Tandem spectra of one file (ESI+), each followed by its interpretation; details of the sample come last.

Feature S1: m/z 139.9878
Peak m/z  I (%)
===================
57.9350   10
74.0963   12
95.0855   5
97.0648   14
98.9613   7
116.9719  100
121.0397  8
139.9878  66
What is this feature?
Likely inorganic or metal-containing ion. A better scan would help confirm this. (p = 0.78). Elutes at 8.5 min.

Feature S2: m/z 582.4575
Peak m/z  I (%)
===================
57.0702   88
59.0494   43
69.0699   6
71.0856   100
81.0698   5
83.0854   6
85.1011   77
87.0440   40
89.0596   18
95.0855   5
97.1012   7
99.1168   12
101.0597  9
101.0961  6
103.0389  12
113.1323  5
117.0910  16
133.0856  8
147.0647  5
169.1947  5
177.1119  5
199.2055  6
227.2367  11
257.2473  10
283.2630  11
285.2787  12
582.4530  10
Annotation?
Likely formula C30H60O9 ([M+NH4]+, ion C30H64NO9+). (p = 0.75). Elutes at 8.6 min.
Fragment ions: m/z 582.4530 C30H64NO9+ precursor; m/z 285.2787 C18H37O2+; m/z 283.2630 C18H35O2+; m/z 257.2473 C16H33O2+; m/z 227.2367 C15H31O+; m/z 199.2055 C13H27O+; m/z 177.1119 C8H17O4+; m/z 169.1947 C12H25+; m/z 147.0647 C6H11O4+; m/z 133.0856 C6H13O3+; m/z 117.0910 C6H13O2+; m/z 113.1323 C8H17+; m/z 103.0389 C4H7O3+; m/z 101.0961 C6H13O+; m/z 101.0597 C5H9O2+; m/z 99.1168 C7H15+; m/z 97.1012 C7H13+; m/z 95.0855 C7H11+; m/z 89.0596 C4H9O2+; m/z 87.0440 C4H7O2+; m/z 85.1011 C6H13+; m/z 83.0854 C6H11+; m/z 81.0698 C6H9+; m/z 71.0856 C5H11+; m/z 69.0699 C5H9+; m/z 59.0494 C3H7O+; m/z 57.0702 C4H9+

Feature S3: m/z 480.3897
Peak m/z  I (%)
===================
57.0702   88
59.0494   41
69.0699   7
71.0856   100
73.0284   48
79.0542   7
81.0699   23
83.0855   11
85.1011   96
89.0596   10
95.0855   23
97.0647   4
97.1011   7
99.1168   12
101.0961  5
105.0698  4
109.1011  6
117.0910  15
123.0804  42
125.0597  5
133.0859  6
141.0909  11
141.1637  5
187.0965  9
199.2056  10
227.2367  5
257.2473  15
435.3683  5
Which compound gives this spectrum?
Likely formula C25H50O7 ([M+NH4]+, ion C25H54NO7+). A better scan would help confirm this. (p = 0.87). Elutes at 8.6 min.
Chance of each structure for C25H50O7 [M+NH4]+: CCCCCCCCCCCCCCOCCOCCOCCOCCOCCOC=O (in silico) (9%); CCCCCCCCCCCCCOCCOCCOCCOCCOCCOC(C)=O (4%); none of these (87%)
Fragment ions: m/z 435.3683 C24H51O6+; m/z 257.2473 C16H33O2+; m/z 227.2367 C15H31O+; m/z 199.2056 C13H27O+; m/z 187.0965 C9H15O4+; m/z 141.1637 C10H21+; m/z 141.0909 C8H13O2+; m/z 125.0597 C7H9O2+; m/z 123.0804 C8H11O+; m/z 117.0910 C6H13O2+; m/z 109.1011 C8H13+; m/z 105.0698 C8H9+; m/z 101.0961 C6H13O+; m/z 99.1168 C7H15+; m/z 97.1011 C7H13+; m/z 97.0647 C6H9O+; m/z 95.0855 C7H11+; m/z 85.1011 C6H13+; m/z 83.0855 C6H11+; m/z 81.0699 C6H9+; m/z 79.0542 C6H7+; m/z 73.0284 C3H5O2+; m/z 71.0856 C5H11+; m/z 69.0699 C5H9+; m/z 59.0494 C3H7O+; m/z 57.0702 C4H9+

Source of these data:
Source given for the study: built environment
MS platform: Q Exactive
Study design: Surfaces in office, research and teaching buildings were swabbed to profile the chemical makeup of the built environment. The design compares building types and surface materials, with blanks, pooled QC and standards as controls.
Setting: office building
Extract: 50% ethanol
Surface location: building_door_handle
Method: C18 positive ESI Q Exactive Plus
Material: metal surface swab
Data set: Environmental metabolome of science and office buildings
